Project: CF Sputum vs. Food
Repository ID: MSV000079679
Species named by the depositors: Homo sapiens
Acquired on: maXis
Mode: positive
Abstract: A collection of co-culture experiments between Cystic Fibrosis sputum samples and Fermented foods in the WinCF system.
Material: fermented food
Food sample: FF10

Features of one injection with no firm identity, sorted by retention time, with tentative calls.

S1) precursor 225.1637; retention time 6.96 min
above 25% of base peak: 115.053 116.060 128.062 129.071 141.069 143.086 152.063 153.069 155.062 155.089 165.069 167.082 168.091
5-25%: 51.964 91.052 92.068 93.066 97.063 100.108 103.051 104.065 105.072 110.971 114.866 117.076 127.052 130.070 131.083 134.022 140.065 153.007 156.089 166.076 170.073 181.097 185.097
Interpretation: Ion formula C17H21+; adduct and structure open. Some main peaks are unassigned, so the spectrum may be mixed.

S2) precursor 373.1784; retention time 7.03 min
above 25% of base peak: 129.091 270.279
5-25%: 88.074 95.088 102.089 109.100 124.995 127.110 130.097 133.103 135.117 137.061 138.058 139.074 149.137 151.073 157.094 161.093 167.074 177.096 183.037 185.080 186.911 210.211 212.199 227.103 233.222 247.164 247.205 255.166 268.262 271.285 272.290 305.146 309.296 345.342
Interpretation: Low-mass fragments fit 135.117 C10H15+, 130.097 C5H12N3O+. Formula: undetermined. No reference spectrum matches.

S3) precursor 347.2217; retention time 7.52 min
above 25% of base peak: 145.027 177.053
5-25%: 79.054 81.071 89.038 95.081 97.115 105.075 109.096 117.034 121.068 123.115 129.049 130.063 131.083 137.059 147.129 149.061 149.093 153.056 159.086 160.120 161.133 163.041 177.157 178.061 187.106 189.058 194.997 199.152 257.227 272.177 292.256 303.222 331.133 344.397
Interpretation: Likely formula C21H30O4 ([M+H]+, ion C21H31O4+).

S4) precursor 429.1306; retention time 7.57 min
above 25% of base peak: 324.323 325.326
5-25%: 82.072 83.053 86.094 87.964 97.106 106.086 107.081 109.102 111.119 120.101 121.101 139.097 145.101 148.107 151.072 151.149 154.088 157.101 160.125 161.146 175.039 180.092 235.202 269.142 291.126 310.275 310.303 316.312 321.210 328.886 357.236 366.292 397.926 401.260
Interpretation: Low-mass fragments fit 157.101 C12H13+, 151.149 C11H19+, 145.101 C11H13+, 121.101 C9H13+, 109.102 C8H13+, 107.081 C3H11N2O2+, 106.086 C4H12NO2+. Formula: undetermined. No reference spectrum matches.

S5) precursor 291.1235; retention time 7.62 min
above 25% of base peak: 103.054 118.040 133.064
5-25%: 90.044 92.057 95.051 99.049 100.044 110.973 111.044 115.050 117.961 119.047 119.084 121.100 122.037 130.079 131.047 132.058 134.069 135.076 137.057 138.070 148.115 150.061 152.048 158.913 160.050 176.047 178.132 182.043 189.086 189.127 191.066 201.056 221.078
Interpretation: Low-mass fragments fit 118.040 C6H4N3+, 115.050 C4H7N2O2+, 103.054 C8H7+. Formula: undetermined. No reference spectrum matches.

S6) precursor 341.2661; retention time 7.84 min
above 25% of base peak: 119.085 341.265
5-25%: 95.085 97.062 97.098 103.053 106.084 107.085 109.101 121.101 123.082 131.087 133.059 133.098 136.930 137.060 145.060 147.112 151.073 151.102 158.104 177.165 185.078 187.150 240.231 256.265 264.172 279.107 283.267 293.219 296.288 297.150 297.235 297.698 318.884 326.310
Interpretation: Low-mass fragments fit 119.085 C9H11+, 109.101 C8H13+, 107.085 C8H11+. Formula: undetermined. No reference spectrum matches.

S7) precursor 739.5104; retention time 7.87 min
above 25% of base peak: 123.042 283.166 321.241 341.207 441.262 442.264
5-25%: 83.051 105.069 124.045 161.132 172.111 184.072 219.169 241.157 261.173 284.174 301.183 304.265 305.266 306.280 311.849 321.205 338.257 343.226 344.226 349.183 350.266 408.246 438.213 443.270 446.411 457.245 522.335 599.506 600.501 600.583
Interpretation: Low-mass fragments fit 105.069 C8H9+. Formula: undetermined. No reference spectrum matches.

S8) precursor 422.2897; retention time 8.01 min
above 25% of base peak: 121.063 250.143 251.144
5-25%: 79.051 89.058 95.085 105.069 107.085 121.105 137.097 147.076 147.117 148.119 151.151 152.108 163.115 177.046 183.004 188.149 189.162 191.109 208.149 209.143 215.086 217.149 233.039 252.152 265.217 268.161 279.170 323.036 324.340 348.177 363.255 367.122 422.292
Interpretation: Best ion formula, uncertain: C24H40NO5+. Some main peaks are unassigned, so the spectrum may be mixed.

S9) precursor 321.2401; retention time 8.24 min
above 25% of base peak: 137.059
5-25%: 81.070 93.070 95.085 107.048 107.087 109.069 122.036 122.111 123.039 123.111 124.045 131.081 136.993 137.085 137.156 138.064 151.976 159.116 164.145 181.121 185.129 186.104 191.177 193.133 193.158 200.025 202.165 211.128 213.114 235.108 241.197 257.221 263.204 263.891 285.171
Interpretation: Low-mass fragments fit 95.085 C7H11+, 93.070 C7H9+, 81.070 C6H9+. Formula: undetermined. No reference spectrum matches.

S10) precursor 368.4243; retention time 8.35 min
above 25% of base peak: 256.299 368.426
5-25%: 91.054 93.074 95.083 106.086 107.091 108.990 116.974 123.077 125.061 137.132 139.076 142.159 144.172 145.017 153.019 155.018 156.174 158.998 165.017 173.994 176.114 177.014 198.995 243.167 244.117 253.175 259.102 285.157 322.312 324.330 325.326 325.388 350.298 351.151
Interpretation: Likely formula C25H54N ([M]+, ion C25H54N+). Some main peaks are unassigned, so the spectrum may be mixed.

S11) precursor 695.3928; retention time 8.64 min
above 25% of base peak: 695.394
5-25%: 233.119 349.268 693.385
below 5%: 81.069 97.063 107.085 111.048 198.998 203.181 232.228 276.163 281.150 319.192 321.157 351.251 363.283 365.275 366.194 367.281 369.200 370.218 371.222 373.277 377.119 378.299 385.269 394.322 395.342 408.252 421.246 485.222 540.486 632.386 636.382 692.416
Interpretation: Best ion formula, uncertain: C39H60KO8+. This ion alone may not settle the call.

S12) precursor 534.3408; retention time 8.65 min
above 25% of base peak: 422.215 [C20H33NNaO7+] 534.341 [precursor]
5-25%: 119.085 222.112 [C12H16NO3+] 423.221 478.277 [C24H41NNaO7+]
below 5%: 81.069 104.069 110.062 117.073 132.106 153.060 159.040 161.128 178.158 211.091 213.078 219.205 221.187 [C13H26NaO+] 222.184 [C12H25NNaO+] 223.111 [C16H15O+] 250.070 [C10H13NNaO5+] 254.217 319.261 [C19H36NaO2+] 328.148 334.204 335.220 [C18H32NaO4+] 366.154 [C16H25NNaO7+] 367.233 368.762 384.279 451.302 [C24H44NaO6+] 459.407 476.413 479.282 526.720
Interpretation: Best ion formula, uncertain: C28H49NNaO7+. Estimated probability 0.54.

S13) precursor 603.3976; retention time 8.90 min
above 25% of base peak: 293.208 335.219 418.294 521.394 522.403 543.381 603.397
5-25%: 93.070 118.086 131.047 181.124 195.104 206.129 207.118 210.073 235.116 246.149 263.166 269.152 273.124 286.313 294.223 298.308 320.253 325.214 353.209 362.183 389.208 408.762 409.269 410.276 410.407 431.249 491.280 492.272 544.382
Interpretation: Low-mass fragments fit 118.086 C5H12NO2+, 93.070 C7H9+. Formula: undetermined. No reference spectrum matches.

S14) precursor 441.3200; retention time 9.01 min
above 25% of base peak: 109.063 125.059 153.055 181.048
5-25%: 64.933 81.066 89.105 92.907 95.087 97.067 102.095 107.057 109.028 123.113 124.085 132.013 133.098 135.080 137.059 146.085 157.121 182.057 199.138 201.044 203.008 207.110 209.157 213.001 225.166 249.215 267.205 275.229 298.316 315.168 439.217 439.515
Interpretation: Low-mass fragments fit 153.055 C8H9O3+. Formula: undetermined. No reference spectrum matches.

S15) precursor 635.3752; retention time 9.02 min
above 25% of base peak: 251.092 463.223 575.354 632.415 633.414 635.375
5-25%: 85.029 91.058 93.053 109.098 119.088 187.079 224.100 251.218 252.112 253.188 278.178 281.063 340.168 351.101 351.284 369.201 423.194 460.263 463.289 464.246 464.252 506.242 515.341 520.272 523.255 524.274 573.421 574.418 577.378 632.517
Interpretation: Neutral losses: C2H4O2 to 575.354. Low-mass fragments fit 85.029 C4H5O2+. Formula: undetermined. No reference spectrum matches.

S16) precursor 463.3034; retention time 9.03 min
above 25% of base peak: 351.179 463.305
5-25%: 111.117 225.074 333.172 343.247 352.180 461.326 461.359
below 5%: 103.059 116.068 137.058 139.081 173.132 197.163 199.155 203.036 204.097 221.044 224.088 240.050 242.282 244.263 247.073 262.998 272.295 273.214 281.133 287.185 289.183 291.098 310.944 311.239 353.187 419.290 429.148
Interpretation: Low-mass fragments fit 173.132 C13H17+, 111.117 C8H15+. Formula: undetermined. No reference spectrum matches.
